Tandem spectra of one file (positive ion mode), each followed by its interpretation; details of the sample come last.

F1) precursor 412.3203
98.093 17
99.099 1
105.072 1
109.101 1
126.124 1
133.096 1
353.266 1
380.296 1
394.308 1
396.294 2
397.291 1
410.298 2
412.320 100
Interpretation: Composition C27H42NO2+; not identified further. A better scan would help confirm this. Retention time: 11.2 min.

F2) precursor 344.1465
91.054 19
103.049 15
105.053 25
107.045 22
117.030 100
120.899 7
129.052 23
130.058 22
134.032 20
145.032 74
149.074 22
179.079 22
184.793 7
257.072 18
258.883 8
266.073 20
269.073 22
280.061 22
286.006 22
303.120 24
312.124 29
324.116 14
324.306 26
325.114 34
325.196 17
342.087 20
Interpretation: Composition C19H22NO5+; not identified further. A better scan would help confirm this. Much of the strong signal is not assigned to this ion. Retention time: 11.6 min.

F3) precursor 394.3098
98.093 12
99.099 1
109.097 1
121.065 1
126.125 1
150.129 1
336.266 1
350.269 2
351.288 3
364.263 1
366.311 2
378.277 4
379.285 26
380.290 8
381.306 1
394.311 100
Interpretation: Best ion formula, uncertain: C27H40NO+. Estimated probability 0.84. Retention time: 11.9 min.
Candidates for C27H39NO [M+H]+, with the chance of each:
CC1CCC2C(C)C3C(CC4C5CCC6=CC(=O)C=CC6(C)C5CCC43C)N2C1 (in silico) 16%
none of these 84%
Peaks:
394.311 C27H40NO+ precursor
378.277 C26H36NO+
366.311 C26H40N+
364.263 C25H34NO+

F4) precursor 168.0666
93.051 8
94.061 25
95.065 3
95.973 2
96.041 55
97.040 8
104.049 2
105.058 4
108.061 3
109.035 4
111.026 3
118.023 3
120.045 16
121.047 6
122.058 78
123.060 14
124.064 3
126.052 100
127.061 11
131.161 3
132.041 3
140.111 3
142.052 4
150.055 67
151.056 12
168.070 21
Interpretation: Best ion formula, uncertain: C8H10NO3+. Much of the strong signal is not assigned to this ion. Retention time: 12.0 min.

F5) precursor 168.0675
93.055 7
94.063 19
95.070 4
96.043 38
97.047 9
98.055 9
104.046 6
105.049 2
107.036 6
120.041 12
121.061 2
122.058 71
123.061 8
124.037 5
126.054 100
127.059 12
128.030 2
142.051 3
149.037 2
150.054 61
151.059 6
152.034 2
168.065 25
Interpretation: Best ion formula, uncertain: C8H10NO3+. Estimated probability 0.53. Retention time: 12.0 min.
Peaks:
168.065 C8H10NO3+ precursor
150.054 C8H8NO2+
126.054 C6H8NO2+
124.037 C6H6NO2+
122.058 C7H8NO+
96.043 C5H6NO+

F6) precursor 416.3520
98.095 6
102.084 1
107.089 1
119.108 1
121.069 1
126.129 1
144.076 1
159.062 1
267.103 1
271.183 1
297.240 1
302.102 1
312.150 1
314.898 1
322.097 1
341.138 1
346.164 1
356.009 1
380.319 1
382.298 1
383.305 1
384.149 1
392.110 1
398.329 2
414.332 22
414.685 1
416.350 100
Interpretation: Likely formula C27H45NO2 ([M+H]+, ion C27H46NO2+). Retention time: 12.0 min.

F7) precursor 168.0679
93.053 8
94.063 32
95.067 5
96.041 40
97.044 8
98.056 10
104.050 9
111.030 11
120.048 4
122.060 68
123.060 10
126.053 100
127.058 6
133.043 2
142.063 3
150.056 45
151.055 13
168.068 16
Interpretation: Best ion formula, uncertain: C8H10NO3+. Estimated probability 0.53. Retention time: 12.1 min.
Peaks:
126.053 C6H8NO2+
122.060 C7H8NO+
104.050 C7H6N+
94.063 C6H8N+

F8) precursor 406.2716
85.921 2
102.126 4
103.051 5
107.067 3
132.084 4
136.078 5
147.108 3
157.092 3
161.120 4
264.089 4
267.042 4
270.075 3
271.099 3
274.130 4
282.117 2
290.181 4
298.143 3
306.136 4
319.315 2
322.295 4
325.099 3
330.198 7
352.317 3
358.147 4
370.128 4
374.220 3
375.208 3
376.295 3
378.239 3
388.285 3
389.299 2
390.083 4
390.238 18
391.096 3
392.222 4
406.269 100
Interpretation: Precursor loses C2H4 to 378.239. Low-mass fragments fit 102.126 C6H16N+. Formula: undetermined. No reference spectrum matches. Retention time: 12.1 min.

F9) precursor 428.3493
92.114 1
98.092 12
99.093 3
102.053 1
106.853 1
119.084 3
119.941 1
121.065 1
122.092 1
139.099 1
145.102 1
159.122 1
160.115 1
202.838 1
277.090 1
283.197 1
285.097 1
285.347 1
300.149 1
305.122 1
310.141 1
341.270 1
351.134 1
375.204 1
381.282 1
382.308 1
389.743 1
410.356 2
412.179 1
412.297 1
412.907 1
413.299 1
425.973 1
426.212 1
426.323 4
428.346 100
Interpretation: Low-mass fragments fit 102.053 C4H8NO2+, 99.093 C5H11N2+. Formula: undetermined. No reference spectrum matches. Retention time: 12.3 min.

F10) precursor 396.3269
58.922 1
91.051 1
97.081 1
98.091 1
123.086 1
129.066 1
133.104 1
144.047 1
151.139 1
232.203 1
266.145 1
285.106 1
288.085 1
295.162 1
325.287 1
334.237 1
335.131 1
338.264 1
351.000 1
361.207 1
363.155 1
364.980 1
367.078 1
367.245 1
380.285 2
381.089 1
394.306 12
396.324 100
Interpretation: Composition C27H42NO+; not identified further. A better scan would help confirm this. Retention time: 12.7 min.

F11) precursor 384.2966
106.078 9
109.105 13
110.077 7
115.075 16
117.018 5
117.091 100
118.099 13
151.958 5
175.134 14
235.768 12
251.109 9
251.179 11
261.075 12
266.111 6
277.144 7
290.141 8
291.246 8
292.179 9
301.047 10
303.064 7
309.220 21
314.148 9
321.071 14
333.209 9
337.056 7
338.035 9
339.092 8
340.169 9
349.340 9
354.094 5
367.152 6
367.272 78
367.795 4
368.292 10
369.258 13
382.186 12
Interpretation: Best ion formula, uncertain: C18H42NO7+. Retention time: 12.8 min.

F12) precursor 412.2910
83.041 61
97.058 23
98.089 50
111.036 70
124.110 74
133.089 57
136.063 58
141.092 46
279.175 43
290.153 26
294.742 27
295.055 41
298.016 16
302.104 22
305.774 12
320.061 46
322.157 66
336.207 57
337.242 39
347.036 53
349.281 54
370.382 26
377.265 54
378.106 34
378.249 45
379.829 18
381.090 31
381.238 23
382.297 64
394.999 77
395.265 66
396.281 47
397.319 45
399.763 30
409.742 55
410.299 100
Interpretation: Precursor loses NH3 to 395.265. Low-mass fragments fit 141.092 C8H13O2+. Formula: undetermined. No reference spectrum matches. Retention time: 12.8 min.

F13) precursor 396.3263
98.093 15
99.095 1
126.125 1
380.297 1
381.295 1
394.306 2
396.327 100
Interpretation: Composition C27H42NO+; not identified further. Retention time: 12.8 min.

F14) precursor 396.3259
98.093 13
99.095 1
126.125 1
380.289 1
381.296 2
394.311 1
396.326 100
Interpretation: Likely formula C27H41NO ([M+H]+, ion C27H42NO+). Retention time: 12.8 min.

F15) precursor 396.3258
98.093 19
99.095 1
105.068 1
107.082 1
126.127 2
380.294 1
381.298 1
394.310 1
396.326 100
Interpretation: Composition C27H42NO+; not identified further. Retention time: 12.9 min.

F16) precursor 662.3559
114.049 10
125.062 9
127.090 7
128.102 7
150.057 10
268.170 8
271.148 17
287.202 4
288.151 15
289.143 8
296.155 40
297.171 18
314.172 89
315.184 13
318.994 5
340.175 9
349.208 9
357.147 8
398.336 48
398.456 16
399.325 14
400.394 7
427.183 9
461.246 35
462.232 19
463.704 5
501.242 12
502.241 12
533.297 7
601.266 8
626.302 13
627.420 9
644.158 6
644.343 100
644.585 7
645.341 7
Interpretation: Likely formula C31H47N7O9 ([M+H]+, ion C31H48N7O9+). A better scan would help confirm this. Estimated probability 0.73. Retention time: 13.0 min.
Candidates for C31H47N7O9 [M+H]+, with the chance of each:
Padanamide A, COCC(=O)NC(C(=O)N1NCCCC1C(=O)NC(Cc1ccccc1)C(O)C(C)C(=O)NC1CCN(C(N)=O)C1=O)C(O)C(C)C 33%
none of these 67%
Peaks:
644.343 C31H46N7O8+
533.297 C27H41N4O7+
296.155 C9H22N5O6+
287.202 C19H27O2+

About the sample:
Organism or sample type: Bacteria (unidentified marine isolate)
MS platform: micrOTOF-Q II
Sample metadata: insecticidal activity class: C; extract: ethyl acetate; material: bacterial culture extract; method: C18 reverse phase, ESI positive, micrOTOF-Q II; medium: A1 liquid medium
Data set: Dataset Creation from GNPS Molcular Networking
Keywords: Marine, Bacteria
MassIVE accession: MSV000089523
